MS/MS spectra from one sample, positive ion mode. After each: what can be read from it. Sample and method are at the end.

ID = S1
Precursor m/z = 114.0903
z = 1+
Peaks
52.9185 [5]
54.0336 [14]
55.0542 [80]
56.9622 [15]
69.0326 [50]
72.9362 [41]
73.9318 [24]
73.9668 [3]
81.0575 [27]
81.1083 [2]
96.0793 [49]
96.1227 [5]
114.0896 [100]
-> Likely formula C6H11NO ([M+H]+, ion C6H12NO+). Confidence 0.89. tR 1301 s.
Possible structures for C6H11NO [M+H]+ (probability): Cyclohexanone oxime, ON=C1CCCCC1: 10% | none of these: 90%
Peaks: m/z 54.0336 C3H4N+ loss of C3H8O | m/z 55.0542 C4H7+ loss of C2H5NO | m/z 69.0326 C4H5O+ loss of C2H7N | m/z 96.0793 C6H10N+ loss of H2O | m/z 114.0896 precursor

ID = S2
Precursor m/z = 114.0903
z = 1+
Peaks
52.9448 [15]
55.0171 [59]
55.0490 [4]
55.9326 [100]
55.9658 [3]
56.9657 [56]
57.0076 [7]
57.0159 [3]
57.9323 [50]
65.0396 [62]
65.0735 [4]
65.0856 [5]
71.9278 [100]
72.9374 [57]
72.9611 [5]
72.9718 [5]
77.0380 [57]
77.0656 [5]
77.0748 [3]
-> Best ion formula, uncertain: C6H12NO+. Some main peaks are unassigned, so the spectrum may be mixed. tR 1302 s.

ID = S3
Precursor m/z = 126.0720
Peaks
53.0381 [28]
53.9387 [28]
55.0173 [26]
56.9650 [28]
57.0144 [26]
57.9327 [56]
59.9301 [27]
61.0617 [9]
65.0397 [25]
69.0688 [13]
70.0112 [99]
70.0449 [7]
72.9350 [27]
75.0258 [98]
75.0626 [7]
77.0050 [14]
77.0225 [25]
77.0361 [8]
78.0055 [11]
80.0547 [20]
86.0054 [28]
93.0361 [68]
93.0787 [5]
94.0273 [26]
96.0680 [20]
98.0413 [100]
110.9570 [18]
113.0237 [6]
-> Likely inorganic or metal-containing ion. A better scan would help confirm this. Confidence 0.57. tR 1302 s.

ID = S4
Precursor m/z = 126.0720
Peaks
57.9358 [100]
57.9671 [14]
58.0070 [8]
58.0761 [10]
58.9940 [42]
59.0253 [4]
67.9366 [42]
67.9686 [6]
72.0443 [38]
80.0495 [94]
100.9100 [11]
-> No annotation. tR 1303 s.

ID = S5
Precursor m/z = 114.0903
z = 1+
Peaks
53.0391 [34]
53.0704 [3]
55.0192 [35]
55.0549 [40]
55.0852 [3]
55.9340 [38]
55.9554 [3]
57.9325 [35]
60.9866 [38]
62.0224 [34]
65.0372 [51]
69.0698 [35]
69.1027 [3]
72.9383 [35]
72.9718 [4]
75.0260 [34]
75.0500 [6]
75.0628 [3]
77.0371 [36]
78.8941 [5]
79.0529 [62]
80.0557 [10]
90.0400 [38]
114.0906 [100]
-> Ion formula C6H12NO+; adduct and structure open. tR 1307 s.

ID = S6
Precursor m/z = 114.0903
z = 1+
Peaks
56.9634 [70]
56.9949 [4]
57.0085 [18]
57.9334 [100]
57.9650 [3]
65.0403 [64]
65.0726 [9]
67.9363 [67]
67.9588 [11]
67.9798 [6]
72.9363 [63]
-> Best ion formula, uncertain: C6H12NO+. Some main peaks are unassigned, so the spectrum may be mixed. tR 1307 s.

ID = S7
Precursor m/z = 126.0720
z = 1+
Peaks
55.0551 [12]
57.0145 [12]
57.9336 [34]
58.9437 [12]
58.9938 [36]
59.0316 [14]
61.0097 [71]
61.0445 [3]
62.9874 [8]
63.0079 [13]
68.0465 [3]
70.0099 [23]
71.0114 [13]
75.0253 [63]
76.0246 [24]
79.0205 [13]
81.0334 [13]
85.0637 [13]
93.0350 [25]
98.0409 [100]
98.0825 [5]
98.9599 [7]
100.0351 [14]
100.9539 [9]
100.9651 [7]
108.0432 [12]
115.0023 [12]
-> Likely inorganic or metal-containing ion. A better scan would help confirm this. Confidence 0.54. tR 1308 s.

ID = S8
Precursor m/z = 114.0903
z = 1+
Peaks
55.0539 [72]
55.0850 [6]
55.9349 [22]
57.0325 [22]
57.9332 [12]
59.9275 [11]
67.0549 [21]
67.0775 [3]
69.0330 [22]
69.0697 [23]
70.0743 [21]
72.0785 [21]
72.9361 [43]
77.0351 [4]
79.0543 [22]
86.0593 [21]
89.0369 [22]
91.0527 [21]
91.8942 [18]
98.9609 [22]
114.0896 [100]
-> Likely formula C6H11NO ([M+H]+, ion C6H12NO+). tR 1312 s.

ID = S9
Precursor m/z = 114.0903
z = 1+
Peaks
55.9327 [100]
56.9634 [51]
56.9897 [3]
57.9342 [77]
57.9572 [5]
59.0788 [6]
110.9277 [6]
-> Likely inorganic or metal-containing ion. Confidence 0.80. tR 1312 s.

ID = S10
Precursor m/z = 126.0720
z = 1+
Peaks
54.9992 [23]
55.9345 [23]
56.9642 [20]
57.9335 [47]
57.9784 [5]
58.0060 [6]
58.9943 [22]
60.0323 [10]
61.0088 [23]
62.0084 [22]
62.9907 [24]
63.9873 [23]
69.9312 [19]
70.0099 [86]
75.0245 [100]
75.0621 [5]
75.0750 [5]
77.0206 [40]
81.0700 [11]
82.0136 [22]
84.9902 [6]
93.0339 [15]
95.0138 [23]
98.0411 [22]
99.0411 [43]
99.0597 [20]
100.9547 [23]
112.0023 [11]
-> Likely inorganic or metal-containing ion. A better scan would help confirm this. Confidence 0.62. tR 1314 s.

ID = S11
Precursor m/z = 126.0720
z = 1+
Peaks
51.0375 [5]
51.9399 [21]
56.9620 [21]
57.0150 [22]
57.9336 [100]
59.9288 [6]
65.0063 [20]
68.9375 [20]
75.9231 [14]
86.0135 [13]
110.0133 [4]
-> Likely inorganic or metal-containing ion. A better scan would help confirm this. Confidence 0.60. tR 1314 s.

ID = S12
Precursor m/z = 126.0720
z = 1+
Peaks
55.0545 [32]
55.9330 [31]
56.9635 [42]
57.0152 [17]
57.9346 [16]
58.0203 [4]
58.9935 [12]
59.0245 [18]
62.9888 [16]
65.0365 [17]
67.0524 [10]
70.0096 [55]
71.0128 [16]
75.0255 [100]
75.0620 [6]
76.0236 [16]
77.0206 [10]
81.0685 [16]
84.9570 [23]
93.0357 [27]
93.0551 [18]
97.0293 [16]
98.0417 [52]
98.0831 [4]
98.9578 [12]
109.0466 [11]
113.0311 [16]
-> Likely inorganic or metal-containing ion. A better scan would help confirm this. Confidence 0.74. tR 1317 s.

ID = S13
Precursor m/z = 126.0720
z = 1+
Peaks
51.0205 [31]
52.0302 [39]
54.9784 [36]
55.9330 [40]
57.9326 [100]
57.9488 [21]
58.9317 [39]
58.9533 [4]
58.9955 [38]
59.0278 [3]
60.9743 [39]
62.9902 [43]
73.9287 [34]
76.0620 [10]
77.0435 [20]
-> Likely inorganic or metal-containing ion. A better scan would help confirm this. Confidence 0.69. tR 1317 s.

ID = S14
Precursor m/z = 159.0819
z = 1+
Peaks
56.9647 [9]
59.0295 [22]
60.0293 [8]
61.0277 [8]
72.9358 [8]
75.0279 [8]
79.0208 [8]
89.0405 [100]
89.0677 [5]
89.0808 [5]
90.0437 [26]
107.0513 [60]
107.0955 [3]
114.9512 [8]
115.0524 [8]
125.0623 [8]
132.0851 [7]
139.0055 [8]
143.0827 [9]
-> Formula candidates: C8H15OS+, score 0.10. tR 1318 s.

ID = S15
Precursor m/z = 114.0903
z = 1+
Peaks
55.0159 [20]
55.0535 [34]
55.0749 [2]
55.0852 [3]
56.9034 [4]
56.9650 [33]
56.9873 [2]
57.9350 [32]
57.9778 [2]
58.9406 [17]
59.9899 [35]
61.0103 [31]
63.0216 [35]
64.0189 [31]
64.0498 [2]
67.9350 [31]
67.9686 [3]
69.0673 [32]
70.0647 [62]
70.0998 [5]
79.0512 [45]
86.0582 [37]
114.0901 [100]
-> Likely formula C6H11NO ([M+H]+, ion C6H12NO+). Some main peaks are unassigned, so the spectrum may be mixed. tR 1319 s.

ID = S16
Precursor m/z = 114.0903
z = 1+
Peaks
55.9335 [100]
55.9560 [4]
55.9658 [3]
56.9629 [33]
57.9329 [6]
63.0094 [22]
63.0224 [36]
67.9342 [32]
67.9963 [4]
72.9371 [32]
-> Likely inorganic or metal-containing ion. Confidence 0.80. tR 1320 s.

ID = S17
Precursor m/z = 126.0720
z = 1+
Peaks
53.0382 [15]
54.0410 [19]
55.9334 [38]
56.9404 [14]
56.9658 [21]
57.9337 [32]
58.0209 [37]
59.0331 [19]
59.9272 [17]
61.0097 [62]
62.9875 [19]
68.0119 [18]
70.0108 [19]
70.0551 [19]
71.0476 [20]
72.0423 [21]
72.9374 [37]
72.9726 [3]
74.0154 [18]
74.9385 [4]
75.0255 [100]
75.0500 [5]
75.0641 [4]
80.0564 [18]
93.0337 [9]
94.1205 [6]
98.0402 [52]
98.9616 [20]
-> Likely inorganic or metal-containing ion. A better scan would help confirm this. Confidence 0.70. tR 1322 s.

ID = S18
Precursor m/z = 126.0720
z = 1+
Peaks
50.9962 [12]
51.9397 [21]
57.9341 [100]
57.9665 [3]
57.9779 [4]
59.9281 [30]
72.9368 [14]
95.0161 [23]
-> Likely inorganic or metal-containing ion. A better scan would help confirm this. Confidence 0.68. tR 1322 s.

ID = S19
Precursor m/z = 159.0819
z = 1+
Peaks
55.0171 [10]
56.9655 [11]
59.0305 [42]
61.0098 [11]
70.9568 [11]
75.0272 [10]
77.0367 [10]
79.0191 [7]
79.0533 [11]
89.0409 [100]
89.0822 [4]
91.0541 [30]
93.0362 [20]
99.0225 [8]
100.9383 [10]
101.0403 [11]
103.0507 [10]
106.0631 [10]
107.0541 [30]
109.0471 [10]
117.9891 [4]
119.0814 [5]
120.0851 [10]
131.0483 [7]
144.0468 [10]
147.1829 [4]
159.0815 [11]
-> Fragments with one fitting formula: 91.0541 C7H7+, 55.0171 C3H3O+. Possible markers: 91.0541 (benzyl or tropylium). tR 1323 s.

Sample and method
Organism: Brachypodium distachyon and Pseudomonas fluorescens
MS platform: 6520 Quadrupole Time-of-Flight LC/MS
This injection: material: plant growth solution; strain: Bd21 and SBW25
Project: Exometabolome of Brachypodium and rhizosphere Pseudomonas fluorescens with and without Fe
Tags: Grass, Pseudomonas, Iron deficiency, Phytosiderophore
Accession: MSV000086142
